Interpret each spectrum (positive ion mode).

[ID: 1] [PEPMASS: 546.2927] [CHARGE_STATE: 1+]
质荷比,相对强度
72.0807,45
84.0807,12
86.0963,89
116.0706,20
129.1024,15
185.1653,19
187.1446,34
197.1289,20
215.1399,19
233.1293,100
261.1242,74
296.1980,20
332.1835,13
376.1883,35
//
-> Tentatively CC(N)C(=O)NC(C(=O)N1CCCC1C(=O)NC(Cc1ccc(O)cc1)C(=O)N1CCCC1C(=O)O)C(C)C or a related isomer (C27H39N5O7, [M+H]+). (p = 0.51). tR 212 s.
Peak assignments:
72.0807 = C4H10N+
84.0807 = C5H10N+
86.0963 = C5H12N+
116.0706 = C5H10NO2+
129.1024 = C6H13N2O+
185.1653 = C10H21N2O+
187.1446 = C9H19N2O2+
197.1289 = C10H17N2O2+
215.1399 = C10H19N2O3+
233.1293 = C13H17N2O2+
261.1242 = C14H17N2O3+

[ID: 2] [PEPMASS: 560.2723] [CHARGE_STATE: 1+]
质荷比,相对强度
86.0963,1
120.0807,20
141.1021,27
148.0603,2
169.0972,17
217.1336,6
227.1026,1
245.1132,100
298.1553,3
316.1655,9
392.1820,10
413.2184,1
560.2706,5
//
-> [M+H]+ of C27H37N5O8; probably CC(N)C(=O)N1CCCC1C(=O)NC(Cc1ccccc1)C(=O)N1CCCC1C(=O)NC(CCC(=O)O)C(=O)O or a near isomer. Class: Polypeptides. (p = 0.77). tR 215 s.
Structure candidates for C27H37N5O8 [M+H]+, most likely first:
CC(N)C(=O)N1CCCC1C(=O)NC(Cc1ccccc1)C(=O)N1CCCC1C(=O)NC(CCC(=O)O)C(=O)O: 0.77
not listed: 0.23
Peak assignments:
120.0807 = C8H10N+
141.1021 = C7H13N2O+
169.0972 = C8H13N2O2+
217.1336 = C13H17N2O+
245.1132 = C10H17N2O5+
316.1655 = C17H22N3O3+
392.1820 = C19H26N3O6+ (loss of C8H12N2O2)
560.2706 = C27H38N5O8+ (precursor)

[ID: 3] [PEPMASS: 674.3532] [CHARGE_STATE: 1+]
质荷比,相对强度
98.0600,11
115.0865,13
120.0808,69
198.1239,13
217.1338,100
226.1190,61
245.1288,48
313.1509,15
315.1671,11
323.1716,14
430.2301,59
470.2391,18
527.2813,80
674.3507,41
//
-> [M+H]+ of C32H47N7O9; probably CC(C)C(NC(=O)C(CO)NC(=O)C(CCC(N)=O)NC(=O)C1CCCN1C(=O)C1CCCN1C(=O)C(N)Cc1ccccc1)C(=O)O or a near isomer. Class: Polypeptides. (p = 0.75). tR 216 s.
Structure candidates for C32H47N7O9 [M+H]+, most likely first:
CC(C)C(NC(=O)C(CO)NC(=O)C(CCC(N)=O)NC(=O)C1CCCN1C(=O)C1CCCN1C(=O)C(N)Cc1ccccc1)C(=O)O: 0.75
not listed: 0.25
Peak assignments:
98.0600 = C5H8NO+
115.0865 = C5H11N2O+
120.0808 = C8H10N+
198.1239 = C9H16N3O2+
217.1338 = C13H17N2O+
226.1190 = C10H16N3O3+
245.1288 = C14H17N2O2+
313.1509 = C13H21N4O5+
315.1671 = C13H23N4O5+
323.1716 = C15H23N4O4+
430.2301 = C18H32N5O7+
527.2813 = C23H39N6O8+ (loss of C9H9NO)
674.3507 = C32H48N7O9+ (precursor)

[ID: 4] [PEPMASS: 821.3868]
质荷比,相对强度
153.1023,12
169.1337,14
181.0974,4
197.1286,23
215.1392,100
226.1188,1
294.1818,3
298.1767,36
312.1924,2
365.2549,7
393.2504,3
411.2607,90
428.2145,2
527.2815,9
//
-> Small ions: 169.1337 C9H17N2O+, 153.1023 C8H13N2O+. No formula scored well. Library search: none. tR 219 s.

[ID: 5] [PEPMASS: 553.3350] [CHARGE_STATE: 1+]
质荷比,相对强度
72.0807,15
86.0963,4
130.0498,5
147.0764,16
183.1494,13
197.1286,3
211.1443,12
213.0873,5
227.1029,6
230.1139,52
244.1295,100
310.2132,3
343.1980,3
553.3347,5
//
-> Tentatively CC(C)CC(N)C(=O)N1CCCC1C(=O)NC(C(=O)N1CCCC1C(=O)NC(CCC(N)=O)C(=O)O)C(C)C or a related isomer (C26H44N6O7, [M+H]+). (p = 0.50). tR 224 s.
Structure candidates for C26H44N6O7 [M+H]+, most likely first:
CC(C)CC(N)C(=O)N1CCCC1C(=O)NC(C(=O)N1CCCC1C(=O)NC(CCC(N)=O)C(=O)O)C(C)C: 0.50
CCC(C)C(N)C(=O)N1CCCC1C(=O)NC(C(=O)N1CCCC1C(=O)NC(CCC(N)=O)C(=O)O)C(C)C (in silico): 0.07
not listed: 0.43
Peak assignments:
72.0807 = C4H10N+
130.0498 = C5H8NO3+
147.0764 = C5H11N2O3+
183.1494 = C10H19N2O+
211.1443 = C11H19N2O2+
213.0873 = C9H13N2O4+
227.1029 = C10H15N2O4+
230.1139 = C9H16N3O4+
244.1295 = C10H18N3O4+
553.3347 = C26H45N6O7+ (precursor)

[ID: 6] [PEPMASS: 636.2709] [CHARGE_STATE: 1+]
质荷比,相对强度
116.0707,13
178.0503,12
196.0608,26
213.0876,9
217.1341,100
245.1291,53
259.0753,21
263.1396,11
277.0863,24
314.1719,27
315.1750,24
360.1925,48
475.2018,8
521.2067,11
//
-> Ion C29H42N5O9S+, likely [M+H]+ of C29H41N5O9S; structure open. (p = 0.84). tR 225 s.
Peak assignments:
116.0707 = C5H10NO2+
178.0503 = C9H8NO3+
213.0876 = C9H13N2O4+
217.1341 = C13H17N2O+
245.1291 = C14H17N2O2+
263.1396 = C14H19N2O3+
314.1719 = C14H24N3O5+
521.2067 = C24H33N4O7S+ (loss of C5H9NO2)

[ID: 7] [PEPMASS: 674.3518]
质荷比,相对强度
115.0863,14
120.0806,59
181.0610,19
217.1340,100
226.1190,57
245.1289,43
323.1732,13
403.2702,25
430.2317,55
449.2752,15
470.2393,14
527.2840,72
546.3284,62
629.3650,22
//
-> [M+H]+ of C32H47N7O9; probably CC(C)C(NC(=O)C(CO)NC(=O)C(CCC(N)=O)NC(=O)C1CCCN1C(=O)C1CCCN1C(=O)C(N)Cc1ccccc1)C(=O)O or a near isomer. (p = 0.75). tR 225 s.
Structure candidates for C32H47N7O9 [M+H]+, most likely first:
CC(C)C(NC(=O)C(CO)NC(=O)C(CCC(N)=O)NC(=O)C1CCCN1C(=O)C1CCCN1C(=O)C(N)Cc1ccccc1)C(=O)O: 0.75
not listed: 0.25
Peak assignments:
115.0863 = C5H11N2O+
120.0806 = C8H10N+
181.0610 = C8H9N2O3+
217.1340 = C13H17N2O+
226.1190 = C10H16N3O3+
245.1289 = C14H17N2O2+
546.3284 = C28H44N5O6+ (loss of C4H4N2O3)

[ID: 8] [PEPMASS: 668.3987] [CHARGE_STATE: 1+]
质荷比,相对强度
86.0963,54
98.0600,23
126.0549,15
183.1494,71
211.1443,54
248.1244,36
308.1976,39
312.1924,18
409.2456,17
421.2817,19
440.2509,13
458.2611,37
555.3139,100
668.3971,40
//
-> Tentatively CCC(C)C(N)C(=O)N1CCCC1C(=O)N1CCCC1C(=O)NC(CC(C)C)C(=O)NC(C(=O)NC(CCC(N)=O)C(=O)O)C(C)O or a related isomer (C31H53N7O9, [M+H]+). Class: Polypeptides. (p = 0.52). tR 225 s.
Structure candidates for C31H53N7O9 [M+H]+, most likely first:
CCC(C)C(N)C(=O)N1CCCC1C(=O)N1CCCC1C(=O)NC(CC(C)C)C(=O)NC(C(=O)NC(CCC(N)=O)C(=O)O)C(C)O: 0.24
not listed: 0.76
Peak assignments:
86.0963 = C5H12N+
98.0600 = C5H8NO+
126.0549 = C6H8NO2+
183.1494 = C10H19N2O+
211.1443 = C11H19N2O2+
308.1976 = C16H26N3O3+
409.2456 = C20H33N4O5+
421.2817 = C22H37N4O4+
440.2509 = C20H34N5O6+
458.2611 = C20H36N5O7+
555.3139 = C25H43N6O8+ (loss of C6H11NO)
668.3971 = C31H54N7O9+ (precursor)

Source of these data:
Sample origin: Escherichia coli
Acquired on: Orbitrap ID-X
Method: Orbitrap ID-X LC-MS/MS
Extract: XAD resin
Study: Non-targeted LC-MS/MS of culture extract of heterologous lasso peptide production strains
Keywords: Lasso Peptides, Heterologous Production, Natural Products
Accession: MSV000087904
